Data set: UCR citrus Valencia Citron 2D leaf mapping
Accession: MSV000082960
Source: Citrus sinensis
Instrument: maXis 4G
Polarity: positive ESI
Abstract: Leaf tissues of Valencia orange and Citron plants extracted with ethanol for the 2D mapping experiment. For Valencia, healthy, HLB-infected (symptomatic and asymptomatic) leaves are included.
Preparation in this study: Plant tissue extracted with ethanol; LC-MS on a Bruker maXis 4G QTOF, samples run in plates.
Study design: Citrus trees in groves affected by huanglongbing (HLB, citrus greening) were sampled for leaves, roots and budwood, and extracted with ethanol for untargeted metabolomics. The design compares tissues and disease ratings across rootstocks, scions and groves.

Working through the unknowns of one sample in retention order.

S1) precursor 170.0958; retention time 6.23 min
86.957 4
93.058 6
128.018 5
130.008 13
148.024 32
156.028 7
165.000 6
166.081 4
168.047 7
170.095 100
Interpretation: Best ion formula, uncertain: C12H12N+.

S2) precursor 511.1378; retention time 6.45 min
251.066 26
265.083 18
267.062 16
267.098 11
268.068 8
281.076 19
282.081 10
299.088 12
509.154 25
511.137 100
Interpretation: Best ion formula, uncertain: C28H24NaO8+. Another ion of the same compound would help confirm this. Estimated probability 0.87.
Annotated peaks: m/z 251.066 C14H12NaO3+; m/z 265.083 C15H14NaO3+; m/z 267.062 C14H12NaO4+; m/z 267.098 C15H16NaO3+; m/z 281.076 C15H14NaO4+; m/z 299.088 C15H16NaO5+; m/z 511.137 precursor

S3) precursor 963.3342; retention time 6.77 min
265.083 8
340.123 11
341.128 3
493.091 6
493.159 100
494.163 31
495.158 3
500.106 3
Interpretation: C58H52NaO12+; most likely C29H26O6 as [2M+Na]+. No structure assigned. Another ion of the same compound would help confirm this. Estimated probability 0.86.

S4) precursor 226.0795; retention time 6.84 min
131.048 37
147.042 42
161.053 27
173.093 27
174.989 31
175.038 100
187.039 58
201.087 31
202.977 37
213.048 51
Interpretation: Unassigned.

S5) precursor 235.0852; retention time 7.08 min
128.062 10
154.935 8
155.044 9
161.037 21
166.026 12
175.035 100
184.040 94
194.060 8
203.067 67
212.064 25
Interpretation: Not annotated.

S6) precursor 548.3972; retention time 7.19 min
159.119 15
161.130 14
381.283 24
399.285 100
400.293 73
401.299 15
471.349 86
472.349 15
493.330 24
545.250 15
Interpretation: Best ion formula, uncertain: C32H54NO6+. Another ion of the same compound would help confirm this. Some main peaks are unassigned, so the spectrum may be mixed.

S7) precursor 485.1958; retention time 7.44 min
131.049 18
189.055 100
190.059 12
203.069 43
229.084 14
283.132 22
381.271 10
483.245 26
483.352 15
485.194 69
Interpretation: C30H29O6+; most likely C30H28O6 as [M+H]+. No structure assigned. A better scan would help confirm this. Estimated probability 0.83.
Annotated peaks: m/z 131.049 C9H7O+; m/z 189.055 C11H9O3+; m/z 203.069 C12H11O3+; m/z 229.084 C14H13O3+; m/z 283.132 C18H19O3+; m/z 485.194 precursor

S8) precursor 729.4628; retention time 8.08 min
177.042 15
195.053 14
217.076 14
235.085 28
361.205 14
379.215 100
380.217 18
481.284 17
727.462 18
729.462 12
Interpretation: Unassigned.

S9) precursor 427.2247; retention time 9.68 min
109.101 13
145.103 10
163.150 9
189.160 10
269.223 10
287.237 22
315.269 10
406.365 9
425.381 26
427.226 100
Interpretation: Small ions: 109.101 C8H13+.

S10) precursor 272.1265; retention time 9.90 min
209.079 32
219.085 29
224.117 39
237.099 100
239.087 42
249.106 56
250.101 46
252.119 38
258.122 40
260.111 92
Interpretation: Precursor loses HF to 252.119.

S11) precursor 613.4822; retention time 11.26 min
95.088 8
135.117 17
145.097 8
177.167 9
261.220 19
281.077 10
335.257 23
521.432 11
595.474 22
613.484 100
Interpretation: Best ion formula, uncertain: C39H65O5+.

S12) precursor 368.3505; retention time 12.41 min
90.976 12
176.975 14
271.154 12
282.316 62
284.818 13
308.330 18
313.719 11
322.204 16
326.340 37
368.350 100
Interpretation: Precursor loses C2H2O to 326.340, C2H4O2 to 308.330.

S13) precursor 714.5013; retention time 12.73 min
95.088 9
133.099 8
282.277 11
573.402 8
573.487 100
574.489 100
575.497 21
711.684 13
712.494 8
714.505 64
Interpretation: Best ion formula, uncertain: C37H74NNaO8P+. Estimated probability 0.55.
Annotated peaks: m/z 282.277 C18H36NO+; m/z 573.402 C35H58O4P+; m/z 575.497 C35H68NaO4+; m/z 714.505 precursor

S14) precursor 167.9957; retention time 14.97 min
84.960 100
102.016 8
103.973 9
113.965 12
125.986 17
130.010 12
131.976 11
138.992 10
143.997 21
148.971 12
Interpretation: Reads as inorganic or metal-containing ion. Estimated probability 0.65.
